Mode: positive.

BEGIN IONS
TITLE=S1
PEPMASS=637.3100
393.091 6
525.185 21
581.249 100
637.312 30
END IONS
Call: Precursor loses C4H8 to 581.249. Ranked ion formulas (unconfirmed): C29H49O15+ 0.32. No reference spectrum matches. It comes off at 1038 s.

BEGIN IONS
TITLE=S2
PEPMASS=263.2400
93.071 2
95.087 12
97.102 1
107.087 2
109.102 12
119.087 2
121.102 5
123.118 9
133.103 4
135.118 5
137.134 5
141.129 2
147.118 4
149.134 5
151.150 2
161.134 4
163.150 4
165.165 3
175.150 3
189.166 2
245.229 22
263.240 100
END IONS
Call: Ion formula C18H31O+; adduct and structure open. (p = 1.00). It comes off at 1046 s.
Peak assignments: 93.071 = C7H9+ | 95.087 = C7H11+ | 97.102 = C7H13+ | 107.087 = C8H11+ | 109.102 = C8H13+ | 119.087 = C9H11+ | 121.102 = C9H13+ | 123.118 = C9H15+ | 133.103 = C10H13+ | 135.118 = C10H15+ | 137.134 = C10H17+ | 141.129 = C9H17O+ | 147.118 = C11H15+ | 149.134 = C11H17+ | 151.150 = C11H19+ | 161.134 = C12H17+ | 163.150 = C12H19+ | 165.165 = C12H21+ (C6H10O lost) | 175.150 = C13H19+ (C5H12O lost) | 189.166 = C14H21+ (C4H10O lost) | 245.229 = C18H29+ (H2O lost) | 263.240 = precursor

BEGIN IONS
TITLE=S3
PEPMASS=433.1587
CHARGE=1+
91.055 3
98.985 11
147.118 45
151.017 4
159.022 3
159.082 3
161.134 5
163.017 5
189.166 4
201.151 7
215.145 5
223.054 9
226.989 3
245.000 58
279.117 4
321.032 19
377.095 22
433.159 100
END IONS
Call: Precursor loses C4H8 to 377.095. Fragments with one fitting formula: 161.134 C12H17+, 147.118 C11H15+. No confident formula. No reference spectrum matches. It comes off at 1074 s.

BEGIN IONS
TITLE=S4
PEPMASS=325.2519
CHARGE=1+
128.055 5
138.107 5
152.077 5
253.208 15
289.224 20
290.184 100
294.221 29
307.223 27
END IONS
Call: Ion formula C18H33N2O3+; adduct and structure open. This scan alone may not settle the call. Much of the strong signal is not assigned to this ion. It comes off at 1190 s.

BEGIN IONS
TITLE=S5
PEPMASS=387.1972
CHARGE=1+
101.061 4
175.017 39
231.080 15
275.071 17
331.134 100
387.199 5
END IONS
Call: Precursor loses C4H8 to 331.134. Ranked ion formulas (unconfirmed): C19H32O6P+ 0.14. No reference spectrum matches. It comes off at 1211 s.

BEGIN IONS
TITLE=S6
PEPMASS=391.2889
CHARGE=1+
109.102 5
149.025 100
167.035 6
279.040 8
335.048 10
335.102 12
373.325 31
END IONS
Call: C24H39O4+; most likely C24H38O4 as [M+H]+. No structure assigned. (p = 0.86). It comes off at 1276 s.
Peak assignments: 109.102 = C8H13+ | 149.025 = C8H5O3+ | 167.035 = C8H7O4+
Candidates for C24H38O4 [M+H]+, with the chance of each: 0.06 2-(8-butyldodecoxycarbonyl)benzoic acid, CCCCC(CCCC)CCCCCCCOC(=O)c1ccccc1C(=O)O | 0.06 Dioctyl Phthalate, CCCCCCCCOC(=O)c1ccccc1C(=O)OCCCCCCCC | 0.03 2-hexadecoxycarbonylbenzoic acid, CCCCCCCCCCCCCCCCOC(=O)c1ccccc1C(=O)O | 0.85 none of these

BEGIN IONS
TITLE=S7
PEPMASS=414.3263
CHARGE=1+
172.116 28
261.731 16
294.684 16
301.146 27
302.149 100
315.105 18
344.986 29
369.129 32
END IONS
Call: Best ion formula, uncertain: C23H44NO5+. This scan alone may not settle the call. It comes off at 1279 s.

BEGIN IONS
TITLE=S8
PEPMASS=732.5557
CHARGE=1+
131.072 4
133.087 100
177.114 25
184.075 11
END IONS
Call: Tentatively CCCCCCCCCCCCOCCOCCOCCOCCOCCOCCOCCOCCOCCOCCOCCOCCO or a related isomer (C36H74O13, [M+NH4]+). (p = 0.56). It comes off at 1309 s.
Peak assignments: 131.072 = C6H11O3+ | 133.087 = C6H13O3+ | 177.114 = C8H17O4+
Candidates for C36H74O13 [M+NH4]+, with the chance of each: 0.56 CCCCCCCCCCCCOCCOCCOCCOCCOCCOCCOCCOCCOCCOCCOCCOCCO | 0.44 none of these

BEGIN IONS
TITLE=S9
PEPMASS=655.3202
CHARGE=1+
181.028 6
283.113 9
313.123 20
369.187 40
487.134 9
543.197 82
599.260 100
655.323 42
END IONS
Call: Precursor loses C4H8 to 599.260. Ranked ion formulas (unconfirmed): C40H44N2NaO5+ 0.33. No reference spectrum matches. It comes off at 1350 s.

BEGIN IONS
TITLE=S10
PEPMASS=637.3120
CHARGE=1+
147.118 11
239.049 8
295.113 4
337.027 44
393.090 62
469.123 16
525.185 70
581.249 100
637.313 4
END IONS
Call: Best ion formula, uncertain: C33H51O8P2+. (p = 0.58). It comes off at 1374 s.
Peak assignments: 147.118 = C11H15+ | 239.049 = C11H12O4P+ | 393.090 = C15H23O8P2+ | 469.123 = C21H27O8P2+ | 525.185 = C25H35O8P2+ | 581.249 = C29H43O8P2+ (C4H8 lost) | 637.313 = precursor
Candidates for C33H50O8P2 [M+H]+, with the chance of each: 0.28 CC(C)(C)c1ccc(OP2(=O)OCC3(CO2)COP(=O)(Oc2ccc(C(C)(C)C)cc2C(C)(C)C)OC3)c(C(C)(C)C)c1 | 0.72 none of these

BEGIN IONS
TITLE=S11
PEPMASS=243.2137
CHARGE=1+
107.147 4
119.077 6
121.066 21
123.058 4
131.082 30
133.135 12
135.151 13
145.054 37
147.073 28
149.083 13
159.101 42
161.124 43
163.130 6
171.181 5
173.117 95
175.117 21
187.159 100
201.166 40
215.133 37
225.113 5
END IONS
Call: Precursor loses C3H6 to 201.166. No confident formula. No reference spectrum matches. It comes off at 1418 s.

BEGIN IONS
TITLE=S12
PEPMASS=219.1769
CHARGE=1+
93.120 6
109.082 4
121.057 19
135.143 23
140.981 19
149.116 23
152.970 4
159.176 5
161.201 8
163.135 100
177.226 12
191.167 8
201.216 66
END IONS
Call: No confident formula. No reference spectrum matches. It comes off at 1425 s.

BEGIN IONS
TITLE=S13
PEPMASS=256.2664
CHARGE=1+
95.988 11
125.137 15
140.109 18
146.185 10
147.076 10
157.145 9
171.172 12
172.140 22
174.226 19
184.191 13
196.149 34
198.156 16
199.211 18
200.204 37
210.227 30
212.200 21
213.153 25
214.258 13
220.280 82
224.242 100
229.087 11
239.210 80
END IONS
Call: Precursor loses CH4O to 224.242, C4H8 to 200.204. No confident formula. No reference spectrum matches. It comes off at 1448 s.

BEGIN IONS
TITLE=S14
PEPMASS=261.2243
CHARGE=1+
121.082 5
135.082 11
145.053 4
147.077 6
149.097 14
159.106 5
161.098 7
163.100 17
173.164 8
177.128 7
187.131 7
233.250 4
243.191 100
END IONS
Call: Best ion formula, uncertain: C18H29O+. This ion alone may not settle the call. Much of the strong signal is not assigned to this ion. It comes off at 1474 s.

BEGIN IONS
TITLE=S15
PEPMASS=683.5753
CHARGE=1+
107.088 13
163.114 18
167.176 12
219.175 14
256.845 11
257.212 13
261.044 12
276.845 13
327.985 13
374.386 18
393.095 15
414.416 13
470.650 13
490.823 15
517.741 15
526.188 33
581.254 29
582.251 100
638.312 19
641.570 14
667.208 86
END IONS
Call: Precursor loses C2H2O to 641.570. Fragments with one fitting formula: 163.114 C11H15O+. No confident formula. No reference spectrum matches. It comes off at 1553 s.

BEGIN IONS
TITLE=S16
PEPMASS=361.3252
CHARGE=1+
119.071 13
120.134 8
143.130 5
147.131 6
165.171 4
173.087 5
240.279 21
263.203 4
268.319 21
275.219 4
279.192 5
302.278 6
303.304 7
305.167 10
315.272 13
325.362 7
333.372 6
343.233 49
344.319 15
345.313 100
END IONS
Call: Fragments with one fitting formula: 143.130 C6H15N4+, 119.071 C5H11O3+. No confident formula. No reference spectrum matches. It comes off at 1589 s.

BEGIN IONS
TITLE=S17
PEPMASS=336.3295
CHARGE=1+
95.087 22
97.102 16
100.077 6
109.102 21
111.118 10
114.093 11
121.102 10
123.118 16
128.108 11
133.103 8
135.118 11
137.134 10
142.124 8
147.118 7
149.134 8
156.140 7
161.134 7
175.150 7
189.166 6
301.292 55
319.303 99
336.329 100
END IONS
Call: Ion formula C22H42NO+; adduct and structure open. (p = 0.99). It comes off at 1590 s.
Peak assignments: 95.087 = C7H11+ | 97.102 = C7H13+ | 100.077 = C5H10NO+ | 109.102 = C8H13+ | 111.118 = C8H15+ | 114.093 = C6H12NO+ | 121.102 = C9H13+ | 123.118 = C9H15+ | 128.108 = C7H14NO+ | 133.103 = C10H13+ | 135.118 = C10H15+ | 137.134 = C10H17+ | 142.124 = C8H16NO+ | 147.118 = C11H15+ | 149.134 = C11H17+ | 156.140 = C9H18NO+ | 161.134 = C12H17+ | 175.150 = C13H19+ | 301.292 = C22H37+ (H2O + NH3 lost) | 319.303 = C22H39O+ (NH3 lost) | 336.329 = precursor

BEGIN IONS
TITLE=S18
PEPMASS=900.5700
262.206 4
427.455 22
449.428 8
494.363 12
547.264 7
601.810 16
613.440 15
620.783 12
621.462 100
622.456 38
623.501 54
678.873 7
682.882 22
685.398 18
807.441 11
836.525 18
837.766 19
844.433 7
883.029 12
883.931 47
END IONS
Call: Best ion formula, uncertain: C47H83NO13P+. (p = 0.51). It comes off at 1601 s.
Peak assignments: 427.455 = C28H59O2+ | 621.462 = C33H65O10+ | 685.398 = C32H62O13P+

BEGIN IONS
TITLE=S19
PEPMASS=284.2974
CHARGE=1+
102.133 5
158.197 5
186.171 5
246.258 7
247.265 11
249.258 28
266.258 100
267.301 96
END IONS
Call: Best ion formula, uncertain: C18H38NO+. It comes off at 1632 s.

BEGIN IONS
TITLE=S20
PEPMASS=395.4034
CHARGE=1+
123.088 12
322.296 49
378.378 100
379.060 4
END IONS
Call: Best ion formula, uncertain: C25H51N2O+. (p = 0.88). It comes off at 1640 s.
Peak assignments: 378.378 = C25H48NO+ (NH3 lost)

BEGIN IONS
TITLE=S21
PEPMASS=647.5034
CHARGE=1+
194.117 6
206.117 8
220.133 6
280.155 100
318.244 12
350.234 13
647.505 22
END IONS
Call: Ranked ion formulas (unconfirmed): C38H67N2O6+ 0.12. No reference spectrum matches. It comes off at 1671 s.

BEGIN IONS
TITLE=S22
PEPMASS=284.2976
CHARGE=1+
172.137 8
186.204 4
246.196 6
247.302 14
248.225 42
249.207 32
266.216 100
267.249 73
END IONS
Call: Best ion formula, uncertain: C18H38NO+. Much of the strong signal is not assigned to this ion. It comes off at 1693 s.

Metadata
Species: Mus musculus
Mass spectrometer: LTQ Orbitrap Velos
Preparation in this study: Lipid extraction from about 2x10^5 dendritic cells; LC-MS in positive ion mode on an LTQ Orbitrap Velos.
Treatment: untreated
Time: 0 h
Material: dendritic cells
Method: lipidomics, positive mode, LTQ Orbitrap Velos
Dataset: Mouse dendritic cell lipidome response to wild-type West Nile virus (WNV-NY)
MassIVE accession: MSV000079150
